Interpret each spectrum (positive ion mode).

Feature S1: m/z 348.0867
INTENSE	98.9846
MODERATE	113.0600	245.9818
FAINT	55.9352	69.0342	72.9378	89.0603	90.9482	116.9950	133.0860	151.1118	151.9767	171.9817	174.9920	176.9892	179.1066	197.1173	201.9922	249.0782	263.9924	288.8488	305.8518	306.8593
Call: Small ions: 113.0600 C6H9O2+, 89.0603 C4H9O2+. tR 6.8 min.

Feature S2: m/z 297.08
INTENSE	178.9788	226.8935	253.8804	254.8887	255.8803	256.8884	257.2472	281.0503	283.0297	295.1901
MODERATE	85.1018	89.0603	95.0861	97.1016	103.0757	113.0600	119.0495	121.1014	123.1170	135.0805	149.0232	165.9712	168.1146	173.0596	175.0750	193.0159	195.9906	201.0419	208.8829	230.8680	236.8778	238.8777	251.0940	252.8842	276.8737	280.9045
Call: Small ions: 123.1170 C9H15+, 121.1014 C9H13+, 113.0600 C6H9O2+, 103.0757 C5H11O2+, 97.1016 C7H13+, 95.0861 C7H11+, 89.0603 C4H9O2+, 85.1018 C6H13+. Possible markers: 89.0603 (polyethylene glycol unit). tR 6.8 min.

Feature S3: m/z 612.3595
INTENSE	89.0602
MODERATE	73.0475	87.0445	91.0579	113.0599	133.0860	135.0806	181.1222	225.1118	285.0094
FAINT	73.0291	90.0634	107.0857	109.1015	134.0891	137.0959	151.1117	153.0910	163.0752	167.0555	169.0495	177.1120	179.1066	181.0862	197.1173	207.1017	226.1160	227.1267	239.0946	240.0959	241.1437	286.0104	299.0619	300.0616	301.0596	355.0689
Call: Small ions: 135.0806 C9H11O+, 113.0599 C6H9O2+, 109.1015 C8H13+, 89.0602 C4H9O2+, 87.0445 C4H7O2+, 73.0291 C3H5O2+. Possible markers: 89.0602 (polyethylene glycol unit). tR 6.8 min.

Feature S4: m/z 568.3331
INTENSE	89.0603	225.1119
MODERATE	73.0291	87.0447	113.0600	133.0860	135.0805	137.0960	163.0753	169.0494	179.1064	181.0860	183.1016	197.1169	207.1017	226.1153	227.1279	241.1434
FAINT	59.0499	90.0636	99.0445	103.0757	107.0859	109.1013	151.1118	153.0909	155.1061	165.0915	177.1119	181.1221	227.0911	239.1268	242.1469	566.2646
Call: Small ions: 113.0600 C6H9O2+, 109.1013 C8H13+, 107.0859 C8H11+, 89.0603 C4H9O2+, 87.0447 C4H7O2+, 73.0291 C3H5O2+. Possible markers: 89.0603 (polyethylene glycol unit). tR 6.8 min.

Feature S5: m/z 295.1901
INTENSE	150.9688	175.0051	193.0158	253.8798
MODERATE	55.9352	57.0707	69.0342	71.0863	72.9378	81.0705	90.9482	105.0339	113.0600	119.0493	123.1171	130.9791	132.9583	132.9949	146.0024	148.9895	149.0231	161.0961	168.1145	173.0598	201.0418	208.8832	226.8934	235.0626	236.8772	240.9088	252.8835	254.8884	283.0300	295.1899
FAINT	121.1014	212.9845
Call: Small ions: 123.1171 C9H15+, 121.1014 C9H13+, 113.0600 C6H9O2+, 81.0705 C6H9+, 71.0863 C5H11+, 69.0342 C4H5O+, 57.0707 C4H9+. tR 6.8 min.

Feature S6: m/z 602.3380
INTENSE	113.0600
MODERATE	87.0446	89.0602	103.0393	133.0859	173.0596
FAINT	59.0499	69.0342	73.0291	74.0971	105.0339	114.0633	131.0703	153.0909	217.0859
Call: Small ions: 113.0600 C6H9O2+, 103.0393 C4H7O3+, 89.0602 C4H9O2+, 87.0446 C4H7O2+, 74.0971 C4H12N+, 73.0291 C3H5O2+, 69.0342 C4H5O+. Possible markers: 89.0602 (polyethylene glycol unit). tR 6.8 min.

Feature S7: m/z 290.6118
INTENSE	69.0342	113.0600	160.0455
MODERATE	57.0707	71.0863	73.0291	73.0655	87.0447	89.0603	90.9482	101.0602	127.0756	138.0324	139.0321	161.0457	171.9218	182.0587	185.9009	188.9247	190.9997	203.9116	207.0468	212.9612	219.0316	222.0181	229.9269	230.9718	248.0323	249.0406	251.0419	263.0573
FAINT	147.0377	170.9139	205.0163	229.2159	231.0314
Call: Small ions: 89.0603 C4H9O2+, 87.0447 C4H7O2+, 73.0655 C4H9O+, 73.0291 C3H5O2+, 71.0863 C5H11+, 69.0342 C4H5O+, 57.0707 C4H9+. tR 6.8 min.

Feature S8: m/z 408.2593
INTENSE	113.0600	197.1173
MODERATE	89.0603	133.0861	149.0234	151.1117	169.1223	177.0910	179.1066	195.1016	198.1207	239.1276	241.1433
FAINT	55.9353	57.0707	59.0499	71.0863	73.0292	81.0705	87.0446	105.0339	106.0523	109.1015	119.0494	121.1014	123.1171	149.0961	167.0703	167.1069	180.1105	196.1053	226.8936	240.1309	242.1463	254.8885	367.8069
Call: Small ions: 133.0861 C6H13O3+, 123.1171 C9H15+, 121.1014 C9H13+, 113.0600 C6H9O2+, 109.1015 C8H13+, 89.0603 C4H9O2+, 87.0446 C4H7O2+, 73.0292 C3H5O2+, 71.0863 C5H11+, 59.0499 C3H7O+. Possible markers: 133.0861 (polyethylene glycol unit), 89.0603 (polyethylene glycol unit). tR 6.8 min.

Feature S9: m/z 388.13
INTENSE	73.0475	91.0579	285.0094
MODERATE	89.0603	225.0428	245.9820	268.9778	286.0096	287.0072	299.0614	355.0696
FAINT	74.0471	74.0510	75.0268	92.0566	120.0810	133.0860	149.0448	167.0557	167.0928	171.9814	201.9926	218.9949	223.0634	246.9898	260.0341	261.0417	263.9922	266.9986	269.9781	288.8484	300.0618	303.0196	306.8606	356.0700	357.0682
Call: Likely siloxane background ion. (p = 0.95). tR 6.8 min.

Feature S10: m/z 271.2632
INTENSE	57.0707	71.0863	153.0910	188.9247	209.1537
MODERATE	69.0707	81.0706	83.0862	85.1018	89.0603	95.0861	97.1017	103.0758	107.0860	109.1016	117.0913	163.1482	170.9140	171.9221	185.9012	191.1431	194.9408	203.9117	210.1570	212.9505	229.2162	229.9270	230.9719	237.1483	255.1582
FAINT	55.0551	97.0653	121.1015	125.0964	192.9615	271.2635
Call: Small ions: 117.0913 C6H13O2+, 103.0758 C5H11O2+, 97.1017 C7H13+, 89.0603 C4H9O2+, 85.1018 C6H13+, 83.0862 C6H11+, 71.0863 C5H11+, 69.0707 C5H9+, 55.0551 C4H7+. Possible markers: 89.0603 (polyethylene glycol unit). tR 6.8 min.

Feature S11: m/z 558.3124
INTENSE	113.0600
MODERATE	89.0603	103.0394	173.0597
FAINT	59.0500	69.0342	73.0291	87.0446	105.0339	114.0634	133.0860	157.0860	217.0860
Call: Small ions: 113.0600 C6H9O2+, 103.0394 C4H7O3+, 89.0603 C4H9O2+, 87.0446 C4H7O2+, 69.0342 C4H5O+. Possible markers: 89.0603 (polyethylene glycol unit). tR 6.8 min.

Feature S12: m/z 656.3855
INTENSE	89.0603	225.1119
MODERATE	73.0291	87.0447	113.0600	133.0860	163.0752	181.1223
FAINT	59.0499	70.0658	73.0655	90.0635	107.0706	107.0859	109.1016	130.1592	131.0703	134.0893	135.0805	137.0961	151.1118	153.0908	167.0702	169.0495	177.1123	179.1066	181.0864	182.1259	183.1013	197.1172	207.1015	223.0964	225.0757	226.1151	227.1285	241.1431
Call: Small ions: 113.0600 C6H9O2+, 109.1016 C8H13+, 107.0859 C8H11+, 89.0603 C4H9O2+, 87.0447 C4H7O2+, 73.0291 C3H5O2+. Possible markers: 89.0603 (polyethylene glycol unit). tR 6.8 min.

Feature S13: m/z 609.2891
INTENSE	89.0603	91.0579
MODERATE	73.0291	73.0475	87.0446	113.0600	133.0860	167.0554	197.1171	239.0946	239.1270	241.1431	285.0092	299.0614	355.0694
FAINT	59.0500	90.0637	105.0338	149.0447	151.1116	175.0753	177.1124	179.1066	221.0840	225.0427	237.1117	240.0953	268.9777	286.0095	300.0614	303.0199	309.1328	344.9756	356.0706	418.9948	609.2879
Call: Small ions: 113.0600 C6H9O2+, 89.0603 C4H9O2+, 87.0446 C4H7O2+, 73.0291 C3H5O2+, 59.0500 C3H7O+. Possible markers: 89.0603 (polyethylene glycol unit). tR 6.8 min.

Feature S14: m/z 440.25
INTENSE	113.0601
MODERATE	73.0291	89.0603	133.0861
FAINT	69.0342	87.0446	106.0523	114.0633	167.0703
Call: Small ions: 113.0601 C6H9O2+, 89.0603 C4H9O2+, 73.0291 C3H5O2+. Possible markers: 89.0603 (polyethylene glycol unit). tR 6.9 min.

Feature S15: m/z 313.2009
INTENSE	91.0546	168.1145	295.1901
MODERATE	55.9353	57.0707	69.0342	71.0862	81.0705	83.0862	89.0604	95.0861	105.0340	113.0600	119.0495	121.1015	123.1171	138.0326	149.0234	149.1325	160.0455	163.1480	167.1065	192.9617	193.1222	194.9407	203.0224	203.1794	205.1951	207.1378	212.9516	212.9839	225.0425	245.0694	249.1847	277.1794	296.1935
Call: Small ions: 149.1325 C11H17+, 123.1171 C9H15+, 121.1015 C9H13+, 113.0600 C6H9O2+, 95.0861 C7H11+, 91.0546 C7H7+, 89.0604 C4H9O2+, 83.0862 C6H11+, 81.0705 C6H9+, 71.0862 C5H11+, 69.0342 C4H5O+, 57.0707 C4H9+. Possible markers: 91.0546 (benzyl or tropylium), 89.0604 (polyethylene glycol unit). tR 6.9 min.

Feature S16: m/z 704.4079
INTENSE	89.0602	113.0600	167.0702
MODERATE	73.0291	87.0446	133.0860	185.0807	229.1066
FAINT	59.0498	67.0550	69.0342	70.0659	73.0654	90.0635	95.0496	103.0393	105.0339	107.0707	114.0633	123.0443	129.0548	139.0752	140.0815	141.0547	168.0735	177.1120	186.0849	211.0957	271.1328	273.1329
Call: Small ions: 113.0600 C6H9O2+, 89.0602 C4H9O2+, 87.0446 C4H7O2+, 73.0291 C3H5O2+, 69.0342 C4H5O+. Possible markers: 89.0602 (polyethylene glycol unit). tR 6.9 min.

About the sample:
Source: Theonella swinhoei
MS platform: Q Exactive
Preparation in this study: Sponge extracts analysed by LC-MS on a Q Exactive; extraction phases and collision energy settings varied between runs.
Dataset: Theonella swinhoei (white chemotype)
